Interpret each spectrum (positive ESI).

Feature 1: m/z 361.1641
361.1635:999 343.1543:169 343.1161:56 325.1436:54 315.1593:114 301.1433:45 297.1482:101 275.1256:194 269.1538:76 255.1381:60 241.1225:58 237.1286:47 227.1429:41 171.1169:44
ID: Precursor loses H2O to 343.1543, 2 H2O to 325.1436, CH2O2 to 315.1593, CH2O2 + H2O to 297.1482. The ion is C20H25O6+. May be an in-source fragment. It comes off at 6.1 min.

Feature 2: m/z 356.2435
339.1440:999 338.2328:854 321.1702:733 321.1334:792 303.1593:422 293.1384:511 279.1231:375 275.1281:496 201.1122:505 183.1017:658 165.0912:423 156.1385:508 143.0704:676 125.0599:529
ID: Precursor loses H2O to 338.2328. Low-mass fragments fit 156.1385 C9H18NO+, 143.0704 C7H11O3+, 125.0599 C7H9O2+. It comes off at 6.0 min.

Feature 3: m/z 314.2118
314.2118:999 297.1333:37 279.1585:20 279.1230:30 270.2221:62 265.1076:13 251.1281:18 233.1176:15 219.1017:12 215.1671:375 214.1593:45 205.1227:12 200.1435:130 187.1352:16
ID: Precursor loses CO2 to 270.2221. Likely formula C20H27NO2 ([M+H]+, ion C20H28NO2+). It comes off at 6.1 min.

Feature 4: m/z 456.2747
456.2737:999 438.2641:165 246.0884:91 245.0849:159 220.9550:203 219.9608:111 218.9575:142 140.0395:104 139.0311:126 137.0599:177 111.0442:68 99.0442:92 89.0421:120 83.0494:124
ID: Precursor loses H2O to 438.2641. Fragments: 438.2641 C27H36NO4+, 137.0599 C8H9O2+, 83.0494 C5H7O+. Ion formula probably C27H38NO5+. It comes off at 6.0 min.

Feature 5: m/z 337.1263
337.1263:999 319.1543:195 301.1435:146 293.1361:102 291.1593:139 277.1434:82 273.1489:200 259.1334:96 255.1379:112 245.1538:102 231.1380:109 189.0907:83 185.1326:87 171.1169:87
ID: Likely calcium adduct ion: CaC15H25N2O2S+. It comes off at 6.0 min.

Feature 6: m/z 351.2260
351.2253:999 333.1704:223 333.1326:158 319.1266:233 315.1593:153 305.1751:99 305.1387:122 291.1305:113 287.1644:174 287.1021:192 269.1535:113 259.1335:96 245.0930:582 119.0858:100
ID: The ion is C17H32N2NaO4+. This ion alone may not settle the call. It comes off at 6.1 min.

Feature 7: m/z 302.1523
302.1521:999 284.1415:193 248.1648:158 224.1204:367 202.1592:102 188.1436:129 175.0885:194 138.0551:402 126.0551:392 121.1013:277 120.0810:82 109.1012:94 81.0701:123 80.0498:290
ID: Precursor loses H2O to 284.1415. Formula candidates: C14H25NO4P+, score 0.67; C15H25ClNO3+, score 0.10. Top candidate: [M+H]+ of C14H24NO4P. If C14H25NO4P+: fragments: 284.1415 C14H23NO3P+, 188.1436 C13H18N+, 121.1013 C9H13+, 80.0498 C5H6N+. It comes off at 6.1 min.

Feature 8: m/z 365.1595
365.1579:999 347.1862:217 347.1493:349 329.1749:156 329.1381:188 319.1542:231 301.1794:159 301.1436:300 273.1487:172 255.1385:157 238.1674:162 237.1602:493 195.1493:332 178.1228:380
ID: Precursor loses H2O to 347.1493, 2 H2O to 329.1381, CH2O2 to 319.1542, CH2O2 + H2O to 301.1436. Assigned ions: 347.1493 C19H23O6+, 329.1381 C19H21O5+, 319.1542 C18H23O5+, 301.1436 C18H21O4+, 273.1487 C17H21O3+, 255.1385 C17H19O2+. Likely formula C19H24O7 ([M+H]+, ion C19H25O7+). It comes off at 6.2 min.

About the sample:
Source given for the study: environmental samples
Acquired on: Q Exactive
Extract: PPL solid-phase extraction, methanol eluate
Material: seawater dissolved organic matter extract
Setting: dark incubation experiment
Study: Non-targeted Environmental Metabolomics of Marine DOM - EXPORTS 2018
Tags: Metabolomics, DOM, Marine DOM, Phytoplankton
